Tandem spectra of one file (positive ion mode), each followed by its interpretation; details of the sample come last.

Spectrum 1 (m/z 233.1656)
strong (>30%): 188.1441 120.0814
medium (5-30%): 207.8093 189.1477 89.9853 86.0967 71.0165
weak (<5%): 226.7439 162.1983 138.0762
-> Best ion formula, uncertain: C14H21N2O+. Another ion of the same compound would help confirm this. tR 636 s.
Peak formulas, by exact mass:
  86.0967 C5H12N+
  120.0814 C8H10N+
  188.1441 C13H18N+ (loss of CH3NO)

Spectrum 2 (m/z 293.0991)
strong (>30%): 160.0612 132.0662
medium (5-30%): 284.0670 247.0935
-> [M+H]+ of C10H16N2O8; probably EDTA, O=C(O)CN(CCN(CC(=O)O)CC(=O)O)CC(=O)O or a near isomer. Likely class: Carboxylic acids and derivatives. tR 684 s.
Peak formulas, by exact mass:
  132.0662 C5H10NO3+
  160.0612 C6H10NO4+
  247.0935 C9H15N2O6+ (loss of CH2O2)
Candidates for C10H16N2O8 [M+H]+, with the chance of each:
  46% EDTA, O=C(O)CN(CCN(CC(=O)O)CC(=O)O)CC(=O)O
  54% not listed

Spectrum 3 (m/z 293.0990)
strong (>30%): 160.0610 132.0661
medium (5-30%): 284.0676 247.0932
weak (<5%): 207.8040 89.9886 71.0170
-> Best ion formula, uncertain: C10H17N2O8+. The call may need more than this one scan. tR 575 s.
Peak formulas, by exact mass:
  132.0661 C5H10NO3+
  160.0610 C6H10NO4+
  247.0932 C9H15N2O6+ (loss of CH2O2)
Candidates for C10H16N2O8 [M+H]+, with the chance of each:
  48% EDTA, O=C(O)CN(CCN(CC(=O)O)CC(=O)O)CC(=O)O
  52% not listed

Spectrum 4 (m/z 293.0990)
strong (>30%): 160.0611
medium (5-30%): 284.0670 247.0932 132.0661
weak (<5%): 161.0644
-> [M+H]+ of C10H16N2O8; probably EDTA, O=C(O)CN(CCN(CC(=O)O)CC(=O)O)CC(=O)O or a near isomer. Likely class: Carboxylic acids and derivatives. tR 533 s.
Peak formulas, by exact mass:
  132.0661 C5H10NO3+
  160.0611 C6H10NO4+
  247.0932 C9H15N2O6+ (loss of CH2O2)
Candidates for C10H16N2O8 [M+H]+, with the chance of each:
  46% EDTA, O=C(O)CN(CCN(CC(=O)O)CC(=O)O)CC(=O)O
  54% not listed

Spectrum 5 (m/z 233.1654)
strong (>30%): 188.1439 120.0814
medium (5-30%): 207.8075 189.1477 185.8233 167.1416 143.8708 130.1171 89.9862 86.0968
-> Best ion formula, uncertain: C14H21N2O+. Another ion of the same compound would help confirm this. tR 642 s.
Peak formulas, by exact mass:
  86.0968 C5H12N+
  120.0814 C8H10N+
  188.1439 C13H18N+ (loss of CH3NO)

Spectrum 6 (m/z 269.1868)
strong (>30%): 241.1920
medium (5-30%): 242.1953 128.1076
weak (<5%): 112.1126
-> Best ion formula, uncertain: C14H25N2O3+. tR 807 s.
Peak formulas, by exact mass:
  128.1076 C7H14NO+
  241.1920 C13H25N2O2+ (loss of CO)

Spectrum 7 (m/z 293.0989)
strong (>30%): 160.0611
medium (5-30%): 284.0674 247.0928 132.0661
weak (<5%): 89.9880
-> [M+H]+ of C10H16N2O8; probably EDTA, O=C(O)CN(CCN(CC(=O)O)CC(=O)O)CC(=O)O or a near isomer. Likely class: Carboxylic acids and derivatives. tR 745 s.
Peak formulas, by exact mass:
  132.0661 C5H10NO3+
  160.0611 C6H10NO4+
  247.0928 C9H15N2O6+ (loss of CH2O2)
Candidates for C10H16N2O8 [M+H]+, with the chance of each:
  46% EDTA, O=C(O)CN(CCN(CC(=O)O)CC(=O)O)CC(=O)O
  54% not listed

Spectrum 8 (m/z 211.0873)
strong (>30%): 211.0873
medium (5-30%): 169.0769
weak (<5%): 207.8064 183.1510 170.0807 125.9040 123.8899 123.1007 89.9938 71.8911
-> Best ion formula, uncertain: C13H11N2O+. tR 895 s.

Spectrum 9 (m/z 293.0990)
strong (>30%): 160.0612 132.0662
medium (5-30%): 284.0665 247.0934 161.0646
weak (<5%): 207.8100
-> Best ion formula, uncertain: C10H17N2O8+. The call may need more than this one scan. tR 512 s.
Peak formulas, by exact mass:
  132.0662 C5H10NO3+
  160.0612 C6H10NO4+
  247.0934 C9H15N2O6+ (loss of CH2O2)
Candidates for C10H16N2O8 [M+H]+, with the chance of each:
  48% EDTA, O=C(O)CN(CCN(CC(=O)O)CC(=O)O)CC(=O)O
  52% not listed

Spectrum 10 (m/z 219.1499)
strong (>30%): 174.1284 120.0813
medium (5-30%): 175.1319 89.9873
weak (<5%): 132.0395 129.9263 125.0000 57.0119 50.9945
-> C13H19N2O+; most likely C13H18N2O as [M+H]+. No structure assigned. tR 551 s.
Peak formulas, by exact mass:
  120.0813 C8H10N+ (loss of C5H9NO)
  174.1284 C12H16N+ (loss of CH3NO)

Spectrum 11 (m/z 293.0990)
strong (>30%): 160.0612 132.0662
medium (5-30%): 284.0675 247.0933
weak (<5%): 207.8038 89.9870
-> [M+H]+ of C10H16N2O8; probably EDTA, O=C(O)CN(CCN(CC(=O)O)CC(=O)O)CC(=O)O or a near isomer. Likely class: Carboxylic acids and derivatives. tR 533 s.
Peak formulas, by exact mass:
  132.0662 C5H10NO3+
  160.0612 C6H10NO4+
  247.0933 C9H15N2O6+ (loss of CH2O2)
Candidates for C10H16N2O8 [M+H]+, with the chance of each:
  46% EDTA, O=C(O)CN(CCN(CC(=O)O)CC(=O)O)CC(=O)O
  54% not listed

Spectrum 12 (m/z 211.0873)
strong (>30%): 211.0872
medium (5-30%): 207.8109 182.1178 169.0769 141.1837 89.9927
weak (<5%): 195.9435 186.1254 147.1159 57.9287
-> Best ion formula, uncertain: C13H11N2O+. This scan alone may not settle the call. tR 882 s.

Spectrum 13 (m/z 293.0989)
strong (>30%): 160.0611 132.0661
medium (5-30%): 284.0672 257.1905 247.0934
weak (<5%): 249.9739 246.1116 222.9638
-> Best ion formula, uncertain: C10H17N2O8+. The call may need more than this one scan. tR 760 s.
Peak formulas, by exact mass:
  132.0661 C5H10NO3+
  160.0611 C6H10NO4+
  247.0934 C9H15N2O6+ (loss of CH2O2)
Candidates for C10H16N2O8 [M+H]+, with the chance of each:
  48% EDTA, O=C(O)CN(CCN(CC(=O)O)CC(=O)O)CC(=O)O
  52% not listed

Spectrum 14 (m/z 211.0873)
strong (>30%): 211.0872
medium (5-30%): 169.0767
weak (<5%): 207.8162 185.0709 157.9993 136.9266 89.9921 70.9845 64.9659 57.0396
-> C13H11N2O+; most likely C13H10N2O as [M+H]+. No structure assigned. tR 888 s.
Peak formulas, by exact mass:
  169.0767 C11H9N2+ (loss of C2H2O)
  185.0709 C11H9N2O+ (loss of C2H2)
  211.0872 C13H11N2O+ precursor
Candidates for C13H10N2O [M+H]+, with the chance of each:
  11% 1-acetyl beta carboline, CC(=O)c1nccc2c1[nH]c1ccccc12
  3% 1-(9H-pyrido[3,4-b]indol-3-yl)ethanone, CC(=O)c1cc2c(cn1)[nH]c1ccccc12
  3% 1-pyrido[4,3-b]indol-5-ylethanone, CC(=O)n1c2ccccc2c2cnccc21
  83% not listed

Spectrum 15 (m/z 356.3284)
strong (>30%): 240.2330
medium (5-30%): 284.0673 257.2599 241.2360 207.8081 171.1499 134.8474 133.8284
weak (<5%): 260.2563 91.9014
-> Fragments with one fitting formula: 171.1499 C9H19N2O+. Tentative formulas, best first: C20H42N3O2+ (36% of fragment height). tR 870 s.

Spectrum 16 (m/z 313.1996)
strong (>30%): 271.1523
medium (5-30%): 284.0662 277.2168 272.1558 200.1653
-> Neutral losses: C3H6 to 271.1523. tR 825 s.

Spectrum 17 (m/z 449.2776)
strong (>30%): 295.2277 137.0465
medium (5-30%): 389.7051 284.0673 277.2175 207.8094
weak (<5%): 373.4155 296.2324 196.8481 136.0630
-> C23H37N4O5+; most likely C23H36N4O5 as [M+H]+. No structure assigned. tR 858 s.
Peak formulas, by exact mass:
  137.0465 C5H5N4O+
  277.2175 C18H29O2+
  295.2277 C18H31O3+

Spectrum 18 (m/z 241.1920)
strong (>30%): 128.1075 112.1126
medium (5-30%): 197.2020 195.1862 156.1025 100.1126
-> Neutral losses: CO2 to 197.2020, CH2O2 to 195.1862. Tentative formulas, best first: C13H25N2O2+ (77% of fragment height). The first would be C13H24N2O2 as [M+H]+. If C13H25N2O2+: fragment formulas: 197.2020 C12H25N2+, 195.1862 C12H23N2+, 156.1025 C8H14NO2+, 128.1075 C7H14NO+, 112.1126 C7H14N+, 100.1126 C6H14N+. tR 808 s.

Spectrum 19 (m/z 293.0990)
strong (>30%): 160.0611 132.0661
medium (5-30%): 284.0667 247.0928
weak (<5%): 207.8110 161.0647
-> Best ion formula, uncertain: C10H17N2O8+. The call may need more than this one scan. tR 881 s.
Peak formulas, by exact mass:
  132.0661 C5H10NO3+
  160.0611 C6H10NO4+
  247.0928 C9H15N2O6+ (loss of CH2O2)
Candidates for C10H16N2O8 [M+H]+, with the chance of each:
  48% EDTA, O=C(O)CN(CCN(CC(=O)O)CC(=O)O)CC(=O)O
  52% not listed

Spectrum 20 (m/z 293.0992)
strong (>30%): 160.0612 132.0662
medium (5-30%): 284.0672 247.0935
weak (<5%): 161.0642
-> Best ion formula, uncertain: C10H17N2O8+. The call may need more than this one scan. tR 496 s.
Peak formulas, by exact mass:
  132.0662 C5H10NO3+
  160.0612 C6H10NO4+
  247.0935 C9H15N2O6+ (loss of CH2O2)
Candidates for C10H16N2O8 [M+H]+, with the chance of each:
  42% EDTA, O=C(O)CN(CCN(CC(=O)O)CC(=O)O)CC(=O)O
  58% not listed

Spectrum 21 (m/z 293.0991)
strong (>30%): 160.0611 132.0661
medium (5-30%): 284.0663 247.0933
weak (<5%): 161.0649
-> [M+H]+ of C10H16N2O8; best candidate, uncertain: EDTA, O=C(O)CN(CCN(CC(=O)O)CC(=O)O)CC(=O)O. Likely class: Carboxylic acids and derivatives. This scan alone may not settle the call. tR 739 s.
Peak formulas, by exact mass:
  132.0661 C5H10NO3+
  160.0611 C6H10NO4+
  247.0933 C9H15N2O6+ (loss of CH2O2)
Candidates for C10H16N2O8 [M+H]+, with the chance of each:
  53% EDTA, O=C(O)CN(CCN(CC(=O)O)CC(=O)O)CC(=O)O
  5% O=COCN(CCN(CC(=O)O)CC(=O)O)COC=O
  4% EDDS, O=C(O)CC(NCCNC(CC(=O)O)C(=O)O)C(=O)O
  38% not listed

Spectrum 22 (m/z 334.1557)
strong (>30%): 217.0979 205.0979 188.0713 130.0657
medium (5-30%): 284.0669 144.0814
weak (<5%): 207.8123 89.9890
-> [M+H]+ of C20H19N3O2; probably O=C(O)C(Cc1c[nH]c2ccccc12)NCc1c[nH]c2ccccc12 or a near isomer. Likely class: Indoles and derivatives. tR 591 s.
Peak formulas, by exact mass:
  130.0657 C9H8N+
  144.0814 C10H10N+
  188.0713 C11H10NO2+
  205.0979 C11H13N2O2+
  217.0979 C12H13N2O2+
Candidates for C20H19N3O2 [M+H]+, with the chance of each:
  41% O=C(O)C(Cc1c[nH]c2ccccc12)NCc1c[nH]c2ccccc12
  59% not listed

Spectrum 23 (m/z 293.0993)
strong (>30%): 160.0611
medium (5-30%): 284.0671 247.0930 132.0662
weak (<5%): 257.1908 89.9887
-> [M+H]+ of C10H16N2O8; probably EDTA, O=C(O)CN(CCN(CC(=O)O)CC(=O)O)CC(=O)O or a near isomer. Likely class: Carboxylic acids and derivatives. tR 758 s.
Peak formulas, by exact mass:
  132.0662 C5H10NO3+
  160.0611 C6H10NO4+
  247.0930 C9H15N2O6+ (loss of CH2O2)
Candidates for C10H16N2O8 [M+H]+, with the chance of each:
  46% EDTA, O=C(O)CN(CCN(CC(=O)O)CC(=O)O)CC(=O)O
  54% not listed

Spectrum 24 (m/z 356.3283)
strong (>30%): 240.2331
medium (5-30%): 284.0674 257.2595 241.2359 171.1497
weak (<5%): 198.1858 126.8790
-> Best ion formula, uncertain: C20H42N3O2+. tR 864 s.
Peak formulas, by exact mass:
  171.1497 C9H19N2O+
  240.2331 C15H30NO+
  257.2595 C15H33N2O+ (loss of C5H9NO)

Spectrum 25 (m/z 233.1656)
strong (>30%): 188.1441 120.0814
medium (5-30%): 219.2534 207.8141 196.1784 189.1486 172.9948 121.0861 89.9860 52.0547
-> Best ion formula, uncertain: C14H21N2O+. Another ion of the same compound would help confirm this. tR 638 s.
Peak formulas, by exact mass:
  120.0814 C8H10N+
  188.1441 C13H18N+ (loss of CH3NO)

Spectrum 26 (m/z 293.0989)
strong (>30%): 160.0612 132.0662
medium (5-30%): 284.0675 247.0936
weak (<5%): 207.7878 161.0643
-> [M+H]+ of C10H16N2O8; probably EDTA, O=C(O)CN(CCN(CC(=O)O)CC(=O)O)CC(=O)O or a near isomer. Likely class: Carboxylic acids and derivatives. tR 498 s.
Peak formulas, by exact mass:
  132.0662 C5H10NO3+
  160.0612 C6H10NO4+
  247.0936 C9H15N2O6+ (loss of CH2O2)
Candidates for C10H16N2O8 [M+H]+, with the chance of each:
  47% EDTA, O=C(O)CN(CCN(CC(=O)O)CC(=O)O)CC(=O)O
  53% not listed

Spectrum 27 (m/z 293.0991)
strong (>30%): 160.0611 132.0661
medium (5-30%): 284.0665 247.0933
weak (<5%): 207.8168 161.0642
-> Best ion formula, uncertain: C10H17N2O8+. The call may need more than this one scan. tR 689 s.
Peak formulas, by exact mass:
  132.0661 C5H10NO3+
  160.0611 C6H10NO4+
  247.0933 C9H15N2O6+ (loss of CH2O2)
Candidates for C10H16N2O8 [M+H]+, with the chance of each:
  48% EDTA, O=C(O)CN(CCN(CC(=O)O)CC(=O)O)CC(=O)O
  52% not listed

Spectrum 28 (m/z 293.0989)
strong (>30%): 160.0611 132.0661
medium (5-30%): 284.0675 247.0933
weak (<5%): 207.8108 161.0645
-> [M+H]+ of C10H16N2O8; probably EDTA, O=C(O)CN(CCN(CC(=O)O)CC(=O)O)CC(=O)O or a near isomer. Likely class: Carboxylic acids and derivatives. tR 709 s.
Peak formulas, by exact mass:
  132.0661 C5H10NO3+
  160.0611 C6H10NO4+
  247.0933 C9H15N2O6+ (loss of CH2O2)
Candidates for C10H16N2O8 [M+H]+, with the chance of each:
  46% EDTA, O=C(O)CN(CCN(CC(=O)O)CC(=O)O)CC(=O)O
  54% not listed

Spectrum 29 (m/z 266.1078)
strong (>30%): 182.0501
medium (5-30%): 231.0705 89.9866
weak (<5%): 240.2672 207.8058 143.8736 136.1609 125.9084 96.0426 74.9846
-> Likely CSc1nc(NCC=C(C)CO)c2[nH]cnc2n1 (C11H15N5OS, [M+H]+). Likely class: Imidazopyrimidines. This scan alone may not settle the call. tR 507 s.
Peak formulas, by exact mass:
  182.0501 C6H8N5S+ from *Nc1nc(SC)nc2nc[nH]c12
  231.0705 C11H11N4S+ (loss of H2O + NH3)
Candidates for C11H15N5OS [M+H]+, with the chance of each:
  74% CSc1nc(NCC=C(C)CO)c2[nH]cnc2n1
  26% not listed

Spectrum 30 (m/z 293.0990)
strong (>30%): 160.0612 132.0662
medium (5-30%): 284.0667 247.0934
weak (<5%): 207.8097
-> Best ion formula, uncertain: C10H17N2O8+. The call may need more than this one scan. tR 571 s.
Peak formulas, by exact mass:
  132.0662 C5H10NO3+
  160.0612 C6H10NO4+
  247.0934 C9H15N2O6+ (loss of CH2O2)
Candidates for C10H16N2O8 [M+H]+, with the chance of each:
  48% EDTA, O=C(O)CN(CCN(CC(=O)O)CC(=O)O)CC(=O)O
  52% not listed

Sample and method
Sample origin: Pseudonocardia
Run details: strain: KRD163
Dataset: Awakening ancient polar Actinobacteria: diversity, evolution and specialized metabolite potential
